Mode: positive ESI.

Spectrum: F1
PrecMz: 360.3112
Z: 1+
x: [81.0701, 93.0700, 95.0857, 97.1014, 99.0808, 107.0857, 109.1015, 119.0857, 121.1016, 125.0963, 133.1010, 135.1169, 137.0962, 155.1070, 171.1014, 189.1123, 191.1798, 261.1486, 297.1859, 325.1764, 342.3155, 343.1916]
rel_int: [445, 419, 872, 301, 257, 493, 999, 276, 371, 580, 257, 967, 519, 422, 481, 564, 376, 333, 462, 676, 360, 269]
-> C20H42NO4+; most likely C20H38O4 as [M+NH4]+. No structure assigned. RT = 9.8 min.
Peaks: 81.0701 = C6H9+; 93.0700 = C7H9+; 95.0857 = C7H11+; 97.1014 = C7H13+; 99.0808 = C6H11O+; 107.0857 = C8H11+; 109.1015 = C8H13+; 119.0857 = C9H11+; 121.1016 = C9H13+; 125.0963 = C8H13O+; 133.1010 = C10H13+; 135.1169 = C10H15+; 137.0962 = C9H13O+; 155.1070 = C9H15O2+; 171.1014 = C9H15O3+; 189.1123 = C9H17O4+; 191.1798 = C14H23+

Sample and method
Source given for the study: environmental samples
Instrument: Q Exactive
Material: reef water dissolved organic matter
Setting: coral reef
Title: Moorea2021 Diel PearlJam Recharge
